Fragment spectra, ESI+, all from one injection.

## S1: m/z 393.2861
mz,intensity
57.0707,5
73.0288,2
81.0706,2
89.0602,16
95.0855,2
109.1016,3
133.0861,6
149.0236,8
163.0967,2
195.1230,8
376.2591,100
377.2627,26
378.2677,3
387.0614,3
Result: Best ion formula, uncertain: C21H37N4O3+. Elutes at 23.3 min.

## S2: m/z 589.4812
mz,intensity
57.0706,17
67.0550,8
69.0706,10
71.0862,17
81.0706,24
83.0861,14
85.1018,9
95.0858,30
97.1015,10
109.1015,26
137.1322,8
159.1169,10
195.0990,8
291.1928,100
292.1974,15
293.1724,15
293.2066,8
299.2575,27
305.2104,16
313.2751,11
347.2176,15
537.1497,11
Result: Best ion formula, uncertain: C35H66NaO5+. The call may need more than this one scan. Elutes at 23.2 min.
Fragment ions: 57.0706 C4H9+; 67.0550 C5H7+; 69.0706 C5H9+; 71.0862 C5H11+; 81.0706 C6H9+; 83.0861 C6H11+; 85.1018 C6H13+; 95.0858 C7H11+; 97.1015 C7H13+; 109.1015 C8H13+; 137.1322 C10H17+; 159.1169 C12H15+; 195.0990 C9H16NaO3+; 291.1928 C16H28NaO3+; 293.1724 C15H26NaO4+; 313.2751 C19H37O3+

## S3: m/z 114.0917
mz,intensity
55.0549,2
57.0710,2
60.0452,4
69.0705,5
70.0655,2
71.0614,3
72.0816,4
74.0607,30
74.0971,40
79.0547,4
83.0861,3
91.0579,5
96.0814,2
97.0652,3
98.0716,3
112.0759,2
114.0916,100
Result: Best ion formula, uncertain: C6H12NO+. Elutes at 23.3 min.
Fragment ions: 55.0549 C4H7+; 57.0710 C4H9+; 60.0452 C2H6NO+; 69.0705 C5H9+; 70.0655 C4H8N+; 72.0816 C4H10N+; 74.0607 C3H8NO+; 79.0547 C6H7+; 96.0814 C6H10N+; 97.0652 C6H9O+; 114.0916 C6H12NO+ precursor

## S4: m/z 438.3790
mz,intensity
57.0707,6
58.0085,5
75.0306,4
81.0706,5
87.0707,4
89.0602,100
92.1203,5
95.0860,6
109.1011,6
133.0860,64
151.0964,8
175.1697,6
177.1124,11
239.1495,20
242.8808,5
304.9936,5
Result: Ion C23H52NO6+, likely [M+NH4]+ of C23H48O6; structure open. Class: Organooxygen compounds. Elutes at 23.2 min.
Possible structures for C23H48O6 [M+NH4]+ (probability): 2-[2-[2-[2-(2-tridecoxyethoxy)ethoxy]ethoxy]ethoxy]ethanol, CCCCCCCCCCCCCOCCOCCOCCOCCOCCO 0.13; CCCCCCCCCCCC(C)OCCOCCOCCOCCOCCO (in silico) 0.08; CCCCCCCC(CCCCC)OCCOCCOCCOCCOCCO 0.03; other 0.76
Fragment ions: 57.0707 C4H9+; 81.0706 C6H9+; 95.0860 C7H11+; 109.1011 C8H13+; 151.0964 C6H15O4+; 175.1697 C10H23O2+; 239.1495 C10H23O6+

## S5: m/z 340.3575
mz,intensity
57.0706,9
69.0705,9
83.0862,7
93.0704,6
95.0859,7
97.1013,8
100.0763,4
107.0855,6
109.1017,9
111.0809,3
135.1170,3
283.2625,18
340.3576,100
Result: By mass alone: 135.1170 C10H15+, 111.0809 C7H11O+, 109.1017 C8H13+, 107.0855 C8H11+, 100.0763 C5H10NO+, 97.1013 C7H13+, 95.0859 C7H11+, 93.0704 C7H9+, 69.0705 C5H9+. No formula scored well. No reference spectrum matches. Elutes at 23.3 min.

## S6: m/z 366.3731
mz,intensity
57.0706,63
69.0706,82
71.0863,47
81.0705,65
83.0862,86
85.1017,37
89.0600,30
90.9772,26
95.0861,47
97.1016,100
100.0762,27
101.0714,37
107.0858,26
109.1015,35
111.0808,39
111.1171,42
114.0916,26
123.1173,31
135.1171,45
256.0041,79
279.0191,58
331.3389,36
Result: Tentatively the lipid FA 24:1 amide (C24H47NO, [M+H]+). Elutes at 23.2 min.
Fragment ions: 57.0706 C4H9+; 69.0706 C5H9+; 71.0863 C5H11+; 81.0705 C6H9+; 83.0862 C6H11+; 85.1017 C6H13+; 95.0861 C7H11+; 97.1016 C7H13+; 100.0762 C5H10NO+; 107.0858 C8H11+; 109.1015 C8H13+; 111.0808 C7H11O+; 111.1171 C8H15+; 114.0916 C6H12NO+; 123.1173 C9H15+; 135.1171 C10H15+

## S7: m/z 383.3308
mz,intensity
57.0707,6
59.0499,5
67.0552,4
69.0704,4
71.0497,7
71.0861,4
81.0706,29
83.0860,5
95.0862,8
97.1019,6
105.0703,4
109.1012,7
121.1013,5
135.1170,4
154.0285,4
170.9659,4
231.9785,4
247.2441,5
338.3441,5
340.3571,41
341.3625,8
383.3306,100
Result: Best ion formula, uncertain: C27H43O+. A better scan would help confirm this. Elutes at 23.2 min.
Possible structures for C27H42O [M+H]+ (probability): 3,5-cholestadien-7-one, CC(C)CCCC(C)C1CCC2C3C(=O)C=C4C=CCCC4(C)C3CCC12C 0.22; other 0.78
Fragment ions: 57.0707 C4H9+; 59.0499 C3H7O+; 67.0552 C5H7+; 69.0704 C5H9+; 71.0497 C4H7O+; 71.0861 C5H11+; 81.0706 C6H9+; 83.0860 C6H11+; 95.0862 C7H11+; 97.1019 C7H13+; 105.0703 C8H9+; 109.1012 C8H13+; 121.1013 C9H13+; 135.1170 C10H15+; 383.3306 C27H43O+ precursor

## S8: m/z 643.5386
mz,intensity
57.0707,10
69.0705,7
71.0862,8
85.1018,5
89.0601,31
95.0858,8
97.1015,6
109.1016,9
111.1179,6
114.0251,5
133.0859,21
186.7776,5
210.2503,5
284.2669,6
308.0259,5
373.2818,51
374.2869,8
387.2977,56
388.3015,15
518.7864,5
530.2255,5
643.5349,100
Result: By mass alone: 133.0859 C6H13O3+, 109.1016 C8H13+, 97.1015 C7H13+, 95.0858 C7H11+, 89.0601 C4H9O2+, 85.1018 C6H13+. No formula scored well. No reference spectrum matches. Elutes at 23.3 min.

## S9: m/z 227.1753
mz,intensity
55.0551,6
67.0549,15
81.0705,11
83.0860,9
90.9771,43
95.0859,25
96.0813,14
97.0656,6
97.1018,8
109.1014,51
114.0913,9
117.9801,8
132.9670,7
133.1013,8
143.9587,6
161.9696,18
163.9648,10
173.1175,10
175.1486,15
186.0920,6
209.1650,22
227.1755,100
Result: Best ion formula, uncertain: C12H23N2O2+. Elutes at 23.1 min.
Fragment ions: 55.0551 C4H7+; 67.0549 C5H7+; 81.0705 C6H9+; 83.0860 C6H11+; 95.0859 C7H11+; 96.0813 C6H10N+; 97.0656 C6H9O+; 97.1018 C7H13+; 109.1014 C8H13+; 114.0913 C6H12NO+; 133.1013 C10H13+; 209.1650 C12H21N2O+; 227.1755 C12H23N2O2+ precursor

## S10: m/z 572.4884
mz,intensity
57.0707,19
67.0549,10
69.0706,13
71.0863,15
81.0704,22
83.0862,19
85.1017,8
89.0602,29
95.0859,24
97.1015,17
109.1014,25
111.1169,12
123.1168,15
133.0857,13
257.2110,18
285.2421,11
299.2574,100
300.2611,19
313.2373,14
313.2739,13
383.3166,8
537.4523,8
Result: Ion formula C33H66NO6+; adduct and structure open. Class: Glycerolipids. Elutes at 23.1 min.
Fragment ions: 57.0707 C4H9+; 67.0549 C5H7+; 69.0706 C5H9+; 71.0863 C5H11+; 81.0704 C6H9+; 83.0862 C6H11+; 85.1017 C6H13+; 95.0859 C7H11+; 97.1015 C7H13+; 109.1014 C8H13+; 111.1169 C8H15+; 123.1168 C9H15+; 257.2110 C15H29O3+; 285.2421 C17H33O3+; 313.2373 C18H33O4+; 313.2739 C19H37O3+; 383.3166 C23H43O4+; 537.4523 C33H61O5+

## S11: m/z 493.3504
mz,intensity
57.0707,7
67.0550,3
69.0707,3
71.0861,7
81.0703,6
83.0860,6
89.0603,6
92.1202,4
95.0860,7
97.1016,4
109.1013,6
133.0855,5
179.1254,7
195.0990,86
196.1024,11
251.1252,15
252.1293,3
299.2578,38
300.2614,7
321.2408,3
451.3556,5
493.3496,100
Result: Best ion formula, uncertain: C27H50NaO6+. Elutes at 23.1 min.
Fragment ions: 57.0707 C4H9+; 71.0861 C5H11+; 81.0703 C6H9+; 83.0860 C6H11+; 95.0860 C7H11+; 97.1016 C7H13+; 109.1013 C8H13+; 195.0990 C9H16NaO3+; 251.1252 C12H20NaO4+; 299.2578 C18H35O3+; 493.3496 C27H50NaO6+ precursor

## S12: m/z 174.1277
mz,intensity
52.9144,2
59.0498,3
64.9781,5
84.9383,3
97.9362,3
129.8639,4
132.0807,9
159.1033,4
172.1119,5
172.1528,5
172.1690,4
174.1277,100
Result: Ion C12H16N+, likely [M+H]+ of C12H15N; structure open. Elutes at 23.1 min.

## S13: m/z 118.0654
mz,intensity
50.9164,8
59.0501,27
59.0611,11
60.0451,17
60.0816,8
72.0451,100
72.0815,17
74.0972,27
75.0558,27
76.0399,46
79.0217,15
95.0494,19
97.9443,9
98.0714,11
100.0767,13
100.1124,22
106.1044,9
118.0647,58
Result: Best ion formula, uncertain: C8H8N+. The call may need more than this one scan. Elutes at 23.2 min.

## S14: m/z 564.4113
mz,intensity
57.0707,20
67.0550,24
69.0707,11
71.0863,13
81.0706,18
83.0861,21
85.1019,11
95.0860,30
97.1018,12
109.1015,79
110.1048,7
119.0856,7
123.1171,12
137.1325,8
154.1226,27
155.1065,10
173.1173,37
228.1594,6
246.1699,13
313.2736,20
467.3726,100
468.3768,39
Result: By mass alone: 173.1173 C9H17O3+, 154.1226 C9H16NO+, 137.1325 C10H17+, 123.1171 C9H15+, 119.0856 C9H11+, 109.1015 C8H13+, 97.1018 C7H13+, 95.0860 C7H11+, 83.0861 C6H11+. No formula scored well. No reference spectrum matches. Elutes at 23.2 min.

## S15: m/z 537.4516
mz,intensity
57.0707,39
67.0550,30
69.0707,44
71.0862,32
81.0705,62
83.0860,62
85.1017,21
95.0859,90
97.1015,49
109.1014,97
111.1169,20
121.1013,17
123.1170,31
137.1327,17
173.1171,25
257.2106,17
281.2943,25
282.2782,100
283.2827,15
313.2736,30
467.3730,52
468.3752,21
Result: By mass alone: 173.1171 C9H17O3+, 137.1327 C10H17+, 123.1170 C9H15+, 121.1013 C9H13+, 111.1169 C8H15+, 109.1014 C8H13+, 97.1015 C7H13+, 95.0859 C7H11+, 85.1017 C6H13+, 83.0860 C6H11+, 81.0705 C6H9+. No formula scored well. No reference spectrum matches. Elutes at 23.2 min.

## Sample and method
Organism or sample type: Streptomyces nojiriensis
Mass spectrometer: Q Exactive HF
Study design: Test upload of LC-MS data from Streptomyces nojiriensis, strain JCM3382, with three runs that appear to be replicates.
Run details: strain: JCM3382
Project: Test upload 20210730 test Data set
